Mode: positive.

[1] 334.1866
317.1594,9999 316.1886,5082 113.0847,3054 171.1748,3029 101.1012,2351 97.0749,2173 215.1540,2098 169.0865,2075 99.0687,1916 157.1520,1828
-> Losses from the precursor: NH3 to 317.1594. Small ions: 171.1748 C11H23O+. Observed at 14.1 min.

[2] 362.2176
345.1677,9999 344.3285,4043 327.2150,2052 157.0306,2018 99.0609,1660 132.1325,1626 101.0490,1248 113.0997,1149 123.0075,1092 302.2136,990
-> Composition C17H32NO7+; not identified further. This scan alone may not settle the call. Some main peaks are unassigned, so the spectrum may be mixed. Observed at 14.3 min.

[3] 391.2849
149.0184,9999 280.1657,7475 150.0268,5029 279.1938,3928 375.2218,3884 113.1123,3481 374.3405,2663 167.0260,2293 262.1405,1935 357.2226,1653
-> Ion formula probably C24H39O4+. Some main peaks are unassigned, so the spectrum may be mixed. Observed at 14.3 min.

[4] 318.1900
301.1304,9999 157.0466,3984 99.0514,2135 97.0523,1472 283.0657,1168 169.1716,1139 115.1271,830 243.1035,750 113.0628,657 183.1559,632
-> Composition C15H28NO6+; not identified further. This scan alone may not settle the call. Some main peaks are unassigned, so the spectrum may be mixed. Observed at 14.4 min.

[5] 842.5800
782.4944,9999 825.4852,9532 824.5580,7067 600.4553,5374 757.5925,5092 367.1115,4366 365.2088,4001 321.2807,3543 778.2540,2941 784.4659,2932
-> Ion formula probably C50H76N5O6+. Another ion of the same compound would help confirm this. Observed at 14.4 min.

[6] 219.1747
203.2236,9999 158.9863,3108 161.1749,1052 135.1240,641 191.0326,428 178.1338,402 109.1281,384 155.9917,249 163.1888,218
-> Ion formula probably C15H23O+. This scan alone may not settle the call. Some main peaks are unassigned, so the spectrum may be mixed. Observed at 14.4 min.

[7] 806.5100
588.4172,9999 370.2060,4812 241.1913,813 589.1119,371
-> C48H69N3NaO6+; most likely C48H69N3O6 as [M+Na]+. No structure assigned. Likely class: Benzene and substituted derivatives. This scan alone may not settle the call. Observed at 14.5 min.
Fragment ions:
m/z 241.1913 C13H25N2O2+
m/z 370.2060 C25H26N2O+•
Chance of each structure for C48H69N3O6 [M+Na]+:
Irganox 3114, CC(C)(C)c1cc(Cn2c(=O)n(Cc3cc(C(C)(C)C)c(O)c(C(C)(C)C)c3)c(=O)n(Cc3cc(C(C)(C)C)c(O)c(C(C)(C)C)c3)c2=O)cc(C(C)(C)C)c1O (0.30)
not listed (0.70)

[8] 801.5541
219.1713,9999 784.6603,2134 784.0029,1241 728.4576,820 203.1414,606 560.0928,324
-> Tentatively Irganox 3114, CC(C)(C)c1cc(Cn2c(=O)n(Cc3cc(C(C)(C)C)c(O)c(C(C)(C)C)c3)c(=O)n(Cc3cc(C(C)(C)C)c(O)c(C(C)(C)C)c3)c2=O)cc(C(C)(C)C)c1O (C48H69N3O6, [M+NH4]+). Observed at 14.6 min.
Fragment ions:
m/z 219.1713 C10H23N2O3+
Chance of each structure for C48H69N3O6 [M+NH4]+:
Irganox 3114, CC(C)(C)c1cc(Cn2c(=O)n(Cc3cc(C(C)(C)C)c(O)c(C(C)(C)C)c3)c(=O)n(Cc3cc(C(C)(C)C)c(O)c(C(C)(C)C)c3)c2=O)cc(C(C)(C)C)c1O (0.66)
not listed (0.34)

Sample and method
Species: Homo sapiens
MS platform: LTQ Velos ETD
Method: LC-MS/MS lipidomics, positive mode
Material: blood plasma
Data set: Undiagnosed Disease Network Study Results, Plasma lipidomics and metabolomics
